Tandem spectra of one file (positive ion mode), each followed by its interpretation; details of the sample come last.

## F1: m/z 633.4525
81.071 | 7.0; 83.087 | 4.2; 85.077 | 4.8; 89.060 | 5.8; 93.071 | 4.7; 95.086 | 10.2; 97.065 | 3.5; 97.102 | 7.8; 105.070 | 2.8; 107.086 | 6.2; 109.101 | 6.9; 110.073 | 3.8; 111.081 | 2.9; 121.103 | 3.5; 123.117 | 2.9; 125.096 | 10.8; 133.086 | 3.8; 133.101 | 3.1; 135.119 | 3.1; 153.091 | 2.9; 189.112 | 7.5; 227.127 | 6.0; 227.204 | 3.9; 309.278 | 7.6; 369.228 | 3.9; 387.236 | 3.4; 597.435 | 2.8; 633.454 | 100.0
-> Ion formula probably C32H66NaO10+. Another ion of the same compound would help confirm this. Eluted at 5.8 min.
Assigned peaks: 633.454 C32H66NaO10+ precursor | 387.236 C18H36NaO7+ | 227.127 C12H19O4+ | 189.112 C9H17O4+ | 153.091 C9H13O2+ | 133.101 C10H13+ | 133.086 C6H13O3+ | 123.117 C9H15+ | 111.081 C7H11O+ | 109.101 C8H13+ | 107.086 C8H11+ | 105.070 C8H9+ | 97.102 C7H13+ | 97.065 C6H9O+ | 95.086 C7H11+ | 89.060 C4H9O2+

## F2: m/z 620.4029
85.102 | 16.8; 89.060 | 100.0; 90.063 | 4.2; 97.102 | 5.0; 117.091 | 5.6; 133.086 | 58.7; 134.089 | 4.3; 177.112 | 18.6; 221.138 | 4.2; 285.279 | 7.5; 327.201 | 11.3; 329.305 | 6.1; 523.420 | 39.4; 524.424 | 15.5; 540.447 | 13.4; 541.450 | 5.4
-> Likely CCCCCCCCCCCCCCOCCOCCOCCOCCOCCOCCOCCOS(=O)(=O)O or a close isomer (C28H58O11S, [M+NH4]+). Likely class: Organic sulfuric acids and derivatives. Eluted at 6.0 min.
Ranked candidates for C28H58O11S [M+NH4]+: CCCCCCCCCCCCCCOCCOCCOCCOCCOCCOCCOCCOS(=O)(=O)O 0.71 | not listed 0.29
Assigned peaks: 523.420 C28H59O8+ (H3NO3S lost) | 329.305 C20H41O3+ | 285.279 C18H37O2+ | 221.138 C10H21O5+ | 177.112 C8H17O4+ | 133.086 C6H13O3+ | 117.091 C6H13O2+ | 97.102 C7H13+ | 89.060 C4H9O2+ | 85.102 C6H13+

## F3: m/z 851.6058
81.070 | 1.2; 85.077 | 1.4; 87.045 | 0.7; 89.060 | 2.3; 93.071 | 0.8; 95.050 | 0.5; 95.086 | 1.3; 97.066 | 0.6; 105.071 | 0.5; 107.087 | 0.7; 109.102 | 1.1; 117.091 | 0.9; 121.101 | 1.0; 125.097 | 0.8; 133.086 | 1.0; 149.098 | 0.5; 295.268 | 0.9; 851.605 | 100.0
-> C43H88NaO14+; most likely C43H88O14 as [M+Na]+. No structure assigned. Likely class: Organooxygen compounds. Another ion of the same compound would help confirm this. Eluted at 5.9 min.
Assigned peaks: 851.605 C43H88NaO14+ precursor | 133.086 C6H13O3+ | 121.101 C9H13+ | 117.091 C6H13O2+ | 109.102 C8H13+ | 95.086 C7H11+ | 89.060 C4H9O2+ | 81.070 C6H9+

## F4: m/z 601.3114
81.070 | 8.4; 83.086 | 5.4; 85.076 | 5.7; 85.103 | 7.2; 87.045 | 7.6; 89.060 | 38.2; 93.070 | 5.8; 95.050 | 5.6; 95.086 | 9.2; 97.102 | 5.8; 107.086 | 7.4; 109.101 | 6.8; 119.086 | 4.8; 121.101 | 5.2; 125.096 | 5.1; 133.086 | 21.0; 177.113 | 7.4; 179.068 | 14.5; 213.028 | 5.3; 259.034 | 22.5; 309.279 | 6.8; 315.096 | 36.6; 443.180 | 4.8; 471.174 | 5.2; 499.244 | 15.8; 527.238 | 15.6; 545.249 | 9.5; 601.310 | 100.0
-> C28H51NaO10P+; most likely C28H51O10P as [M+Na]+. No structure assigned. Another ion of the same compound would help confirm this. Eluted at 5.7 min.
Assigned peaks: 601.310 C28H51NaO10P+ precursor | 545.249 C24H43NaO10P+ (C4H8 lost) | 527.238 C24H41NaO9P+ (C4H10O lost) | 471.174 C20H33NaO9P+ (C8H18O lost) | 443.180 C19H33NaO8P+ (C9H18O2 lost) | 315.096 C12H21NaO6P+ | 309.279 C20H37O2+ | 259.034 C8H13NaO6P+ | 213.028 C7H11NaO4P+ | 179.068 C8H12NaO3+ | 177.113 C8H17O4+ | 133.086 C6H13O3+ | 121.101 C9H13+ | 119.086 C9H11+ | 109.101 C8H13+ | 107.086 C8H11+ | 97.102 C7H13+ | 95.086 C7H11+ | 95.050 C6H7O+ | 93.070 C7H9+ | 89.060 C4H9O2+ | 87.045 C4H7O2+ | 83.086 C6H11+ | 81.070 C6H9+

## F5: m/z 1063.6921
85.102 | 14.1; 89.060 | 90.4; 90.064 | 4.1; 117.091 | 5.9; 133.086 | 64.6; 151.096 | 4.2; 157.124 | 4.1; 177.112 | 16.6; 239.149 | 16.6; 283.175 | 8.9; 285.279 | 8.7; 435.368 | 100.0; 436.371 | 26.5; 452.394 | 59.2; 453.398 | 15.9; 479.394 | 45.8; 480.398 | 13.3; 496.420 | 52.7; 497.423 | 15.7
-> By mass alone: 117.091 C6H13O2+, 89.060 C4H9O2+, 85.102 C6H13+. Commonly read as 89.060 (polyethylene glycol unit), though other structures fit. Eluted at 6.0 min.

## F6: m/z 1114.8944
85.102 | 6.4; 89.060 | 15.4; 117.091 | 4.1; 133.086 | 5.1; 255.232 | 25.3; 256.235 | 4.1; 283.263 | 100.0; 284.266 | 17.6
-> By mass alone: 89.060 C4H9O2+, 85.102 C6H13+. Commonly read as 89.060 (polyethylene glycol unit), though other structures fit. Eluted at 5.9 min.

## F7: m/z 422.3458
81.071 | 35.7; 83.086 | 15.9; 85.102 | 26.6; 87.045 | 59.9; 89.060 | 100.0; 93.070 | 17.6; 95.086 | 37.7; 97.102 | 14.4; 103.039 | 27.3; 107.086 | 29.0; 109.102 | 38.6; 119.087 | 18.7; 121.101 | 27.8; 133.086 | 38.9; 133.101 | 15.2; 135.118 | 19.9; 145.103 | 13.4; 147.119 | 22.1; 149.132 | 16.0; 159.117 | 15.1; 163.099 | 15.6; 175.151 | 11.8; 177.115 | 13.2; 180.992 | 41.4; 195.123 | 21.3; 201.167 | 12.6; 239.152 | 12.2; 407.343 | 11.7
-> By mass alone: 159.117 C12H15+, 149.132 C11H17+, 133.101 C10H13+, 121.101 C9H13+, 109.102 C8H13+, 107.086 C8H11+, 103.039 C4H7O3+, 97.102 C7H13+, 95.086 C7H11+, 93.070 C7H9+, 89.060 C4H9O2+, 87.045 C4H7O2+, 85.102 C6H13+, 83.086 C6H11+, 81.071 C6H9+. Commonly read as 89.060 (polyethylene glycol unit), though other structures fit. Eluted at 5.8 min.

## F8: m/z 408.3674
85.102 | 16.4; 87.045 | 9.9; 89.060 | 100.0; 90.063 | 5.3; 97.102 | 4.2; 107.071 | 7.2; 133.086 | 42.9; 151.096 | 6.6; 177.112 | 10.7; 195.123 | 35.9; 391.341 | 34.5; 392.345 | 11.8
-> [M+NH4]+ of C22H46O5; a weak lead is 2-[2-[2-(2-tetradecoxyethoxy)ethoxy]ethoxy]ethanol, CCCCCCCCCCCCCCOCCOCCOCCOCCO or something close to it. Likely class: Organooxygen compounds. Eluted at 6.0 min.
Ranked candidates for C22H46O5 [M+NH4]+: 2-[2-[2-(2-tetradecoxyethoxy)ethoxy]ethoxy]ethanol, CCCCCCCCCCCCCCOCCOCCOCCOCCO 0.69 | not listed 0.31
Assigned peaks: 391.341 C22H47O5+ (NH3 lost) | 195.123 C8H19O5+ | 151.096 C6H15O4+ | 107.071 C4H11O3+ | 97.102 C7H13+ | 87.045 C4H7O2+ | 85.102 C6H13+

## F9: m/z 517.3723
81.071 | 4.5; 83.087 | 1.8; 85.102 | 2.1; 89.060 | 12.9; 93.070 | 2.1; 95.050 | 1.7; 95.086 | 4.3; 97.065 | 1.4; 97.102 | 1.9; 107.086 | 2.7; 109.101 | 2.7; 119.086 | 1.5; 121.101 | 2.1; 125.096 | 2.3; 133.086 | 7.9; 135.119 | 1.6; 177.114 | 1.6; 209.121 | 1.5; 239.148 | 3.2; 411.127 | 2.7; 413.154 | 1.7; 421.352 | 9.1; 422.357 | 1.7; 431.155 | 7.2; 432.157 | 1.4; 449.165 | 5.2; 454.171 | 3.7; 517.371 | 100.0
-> Formula candidates: C28H53O8+ 0.36. By mass alone: 121.101 C9H13+, 119.086 C9H11+, 109.101 C8H13+, 107.086 C8H11+, 97.102 C7H13+, 97.065 C6H9O+, 95.086 C7H11+, 95.050 C6H7O+, 93.070 C7H9+, 89.060 C4H9O2+, 85.102 C6H13+, 81.071 C6H9+. Commonly read as 89.060 (polyethylene glycol unit), though other structures fit. Eluted at 5.6 min.

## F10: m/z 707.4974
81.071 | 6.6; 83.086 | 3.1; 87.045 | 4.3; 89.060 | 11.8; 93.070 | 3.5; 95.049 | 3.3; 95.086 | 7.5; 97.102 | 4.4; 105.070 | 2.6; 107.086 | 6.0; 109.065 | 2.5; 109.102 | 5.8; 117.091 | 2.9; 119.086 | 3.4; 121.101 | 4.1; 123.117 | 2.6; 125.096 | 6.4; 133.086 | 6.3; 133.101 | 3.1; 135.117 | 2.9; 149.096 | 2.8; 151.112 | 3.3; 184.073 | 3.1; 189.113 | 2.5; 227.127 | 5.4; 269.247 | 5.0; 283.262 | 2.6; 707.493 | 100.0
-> Formula candidates: C37H71O12+ 0.15; C36H72N2O9P+ 0.10. By mass alone: 135.117 C10H15+, 133.101 C10H13+, 133.086 C6H13O3+, 123.117 C9H15+, 121.101 C9H13+, 119.086 C9H11+, 117.091 C6H13O2+, 109.102 C8H13+, 107.086 C8H11+, 105.070 C8H9+, 97.102 C7H13+, 95.086 C7H11+, 95.049 C6H7O+, 93.070 C7H9+, 89.060 C4H9O2+, 87.045 C4H7O2+, 83.086 C6H11+, 81.071 C6H9+. Commonly read as 133.086 (polyethylene glycol unit), 89.060 (polyethylene glycol unit), though other structures fit. Eluted at 5.6 min.

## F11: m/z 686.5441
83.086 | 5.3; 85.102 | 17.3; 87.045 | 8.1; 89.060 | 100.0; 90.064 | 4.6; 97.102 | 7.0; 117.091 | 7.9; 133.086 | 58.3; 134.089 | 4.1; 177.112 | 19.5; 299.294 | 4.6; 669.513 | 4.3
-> [M+NH4]+ of C35H72O11; a weak lead is CCCCCCCCCCCCCCCOCCOCCOCCOCCOCCOCCOCCOCCOCCOCCO or something close to it. Likely class: Organooxygen compounds. Eluted at 5.9 min.
Ranked candidates for C35H72O11 [M+NH4]+: CCCCCCCCCCCCCCCOCCOCCOCCOCCOCCOCCOCCOCCOCCOCCO 0.36 | not listed 0.64
Assigned peaks: 669.513 C35H73O11+ (NH3 lost) | 299.294 C19H39O2+ | 177.112 C8H17O4+ | 133.086 C6H13O3+ | 117.091 C6H13O2+ | 97.102 C7H13+ | 89.060 C4H9O2+ | 87.045 C4H7O2+ | 85.102 C6H13+ | 83.086 C6H11+

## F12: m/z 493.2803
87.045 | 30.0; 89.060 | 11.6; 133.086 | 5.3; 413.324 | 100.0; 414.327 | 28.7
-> Likely CCCCCCCCCCCCCCOCCOCCOCCOCCOS(=O)(=O)O or a close isomer (C22H46O8S, [M+Na]+). Likely class: Organic sulfuric acids and derivatives. Eluted at 5.9 min.
Ranked candidates for C22H46O8S [M+Na]+: CCCCCCCCCCCCCCOCCOCCOCCOCCOS(=O)(=O)O 0.73 | not listed 0.27
Assigned peaks: 413.324 C22H46NaO5+ (SO3 lost) | 133.086 C6H13O3+ | 89.060 C4H9O2+ | 87.045 C4H7O2+

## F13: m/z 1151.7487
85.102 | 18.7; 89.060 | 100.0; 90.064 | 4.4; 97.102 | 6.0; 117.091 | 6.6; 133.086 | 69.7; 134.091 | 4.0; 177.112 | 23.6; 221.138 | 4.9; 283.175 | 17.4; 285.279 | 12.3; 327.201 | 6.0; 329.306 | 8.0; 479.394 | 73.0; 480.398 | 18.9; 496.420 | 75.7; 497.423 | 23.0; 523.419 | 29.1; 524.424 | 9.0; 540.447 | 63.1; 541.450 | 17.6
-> By mass alone: 97.102 C7H13+, 89.060 C4H9O2+, 85.102 C6H13+. Commonly read as 89.060 (polyethylene glycol unit), though other structures fit. Eluted at 6.0 min.

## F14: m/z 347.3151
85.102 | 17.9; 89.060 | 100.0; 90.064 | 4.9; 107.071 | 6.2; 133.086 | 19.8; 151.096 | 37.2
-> Likely 2-[2-(2-tetradecoxyethoxy)ethoxy]ethanol, CCCCCCCCCCCCCCOCCOCCOCCO or a close isomer (C20H42O4, [M+H]+). Likely class: Organooxygen compounds. Eluted at 5.8 min.
Ranked candidates for C20H42O4 [M+H]+: 2-[2-(2-tetradecoxyethoxy)ethoxy]ethanol, CCCCCCCCCCCCCCOCCOCCOCCO 0.72 | not listed 0.28
Assigned peaks: 151.096 C6H15O4+ (C14H28 lost) | 107.071 C4H11O3+ | 85.102 C6H13+

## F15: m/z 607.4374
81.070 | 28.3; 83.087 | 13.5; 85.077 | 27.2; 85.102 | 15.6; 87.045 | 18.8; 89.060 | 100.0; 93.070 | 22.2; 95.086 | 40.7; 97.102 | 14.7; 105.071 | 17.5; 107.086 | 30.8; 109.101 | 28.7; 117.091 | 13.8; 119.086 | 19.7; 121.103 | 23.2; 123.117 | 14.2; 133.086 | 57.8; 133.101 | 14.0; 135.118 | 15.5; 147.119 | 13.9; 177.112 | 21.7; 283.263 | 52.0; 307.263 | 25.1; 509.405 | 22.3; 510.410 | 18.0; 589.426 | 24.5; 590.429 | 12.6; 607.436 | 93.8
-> Mass differences fit H2O to 589.426. By mass alone: 133.101 C10H13+, 123.117 C9H15+, 119.086 C9H11+, 117.091 C6H13O2+, 109.101 C8H13+, 107.086 C8H11+, 97.102 C7H13+, 95.086 C7H11+, 93.070 C7H9+, 89.060 C4H9O2+, 87.045 C4H7O2+, 85.102 C6H13+, 85.077 C4H9N2+, 81.070 C6H9+. Commonly read as 89.060 (polyethylene glycol unit), though other structures fit. Eluted at 5.7 min.

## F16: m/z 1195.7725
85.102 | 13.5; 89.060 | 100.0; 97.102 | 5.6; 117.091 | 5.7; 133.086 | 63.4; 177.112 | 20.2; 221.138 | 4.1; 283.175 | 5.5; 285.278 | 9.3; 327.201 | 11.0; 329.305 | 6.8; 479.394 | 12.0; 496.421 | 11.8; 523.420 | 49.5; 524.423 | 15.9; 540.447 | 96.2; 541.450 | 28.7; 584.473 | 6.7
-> By mass alone: 97.102 C7H13+, 89.060 C4H9O2+, 85.102 C6H13+. Commonly read as 89.060 (polyethylene glycol unit), though other structures fit. Eluted at 6.0 min.

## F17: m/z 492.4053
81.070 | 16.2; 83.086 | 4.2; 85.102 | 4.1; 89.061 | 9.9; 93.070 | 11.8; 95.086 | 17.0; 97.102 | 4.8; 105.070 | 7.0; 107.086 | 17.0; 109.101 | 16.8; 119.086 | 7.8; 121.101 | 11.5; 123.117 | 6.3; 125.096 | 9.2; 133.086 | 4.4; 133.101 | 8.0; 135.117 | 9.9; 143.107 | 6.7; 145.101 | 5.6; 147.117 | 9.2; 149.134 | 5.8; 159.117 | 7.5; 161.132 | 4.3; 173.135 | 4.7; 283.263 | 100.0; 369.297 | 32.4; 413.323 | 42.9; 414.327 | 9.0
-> Ion formula probably C30H54NO4+. This spectrum alone may not be enough to confirm it. Eluted at 5.8 min.
Assigned peaks: 283.263 C18H35O2+ | 161.132 C12H17+ | 159.117 C12H15+ | 147.117 C11H15+ | 145.101 C11H13+ | 143.107 C8H15O2+ | 135.117 C10H15+ | 133.101 C10H13+ | 123.117 C9H15+ | 121.101 C9H13+ | 119.086 C9H11+ | 109.101 C8H13+ | 107.086 C8H11+ | 105.070 C8H9+ | 97.102 C7H13+ | 95.086 C7H11+ | 93.070 C7H9+ | 85.102 C6H13+ | 83.086 C6H11+ | 81.070 C6H9+

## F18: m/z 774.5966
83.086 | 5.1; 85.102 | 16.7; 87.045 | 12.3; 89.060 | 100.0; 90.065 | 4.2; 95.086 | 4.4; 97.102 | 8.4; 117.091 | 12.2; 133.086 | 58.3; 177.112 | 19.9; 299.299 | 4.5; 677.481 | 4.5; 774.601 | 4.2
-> C39H84NO13+; most likely C39H80O13 as [M+NH4]+. No structure assigned. This scan alone may not settle the call. Eluted at 5.9 min.
Ranked candidates for C39H80O13 [M+NH4]+: CCCCCCCCCCCCCCCOCCOCCOCCOCCOCCOCCOCCOCCOCCOCCOCCOCCO 0.35 | not listed 0.65
Assigned peaks: 774.601 C39H84NO13+ precursor | 177.112 C8H17O4+ | 133.086 C6H13O3+ | 117.091 C6H13O2+ | 97.102 C7H13+ | 95.086 C7H11+ | 89.060 C4H9O2+ | 87.045 C4H7O2+ | 85.102 C6H13+ | 83.086 C6H11+

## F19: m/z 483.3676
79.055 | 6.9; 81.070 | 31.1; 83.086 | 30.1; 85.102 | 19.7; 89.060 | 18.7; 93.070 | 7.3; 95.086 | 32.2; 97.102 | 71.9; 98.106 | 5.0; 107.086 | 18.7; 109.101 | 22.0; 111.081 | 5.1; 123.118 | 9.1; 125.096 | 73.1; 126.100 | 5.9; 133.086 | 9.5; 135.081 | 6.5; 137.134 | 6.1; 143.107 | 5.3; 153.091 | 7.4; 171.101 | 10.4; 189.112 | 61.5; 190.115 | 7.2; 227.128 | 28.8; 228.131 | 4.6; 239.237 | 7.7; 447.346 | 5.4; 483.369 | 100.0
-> Formula candidates: C28H51O6+ 0.86. Top candidate: [M+H]+ of C28H50O6. If C28H51O6+: peaks explained: 447.346 C28H47O4+, 239.237 C16H31O+, 227.128 C12H19O4+, 189.112 C9H17O4+, 171.101 C9H15O3+, 153.091 C9H13O2+, 143.107 C8H15O2+, 111.081 C7H11O+, 109.101 C8H13+, 107.086 C8H11+, 97.102 C7H13+, 95.086 C7H11+, 93.070 C7H9+, 85.102 C6H13+, 83.086 C6H11+, 81.070 C6H9+, 79.055 C6H7+. Eluted at 5.9 min.

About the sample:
Organism listed for the study: Homo sapiens
Acquired on: Q Exactive
Preparation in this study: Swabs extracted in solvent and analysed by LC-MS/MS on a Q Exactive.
Area: passenger
Material: car surface swab
Dataset: MS Group 3 through 3
MassIVE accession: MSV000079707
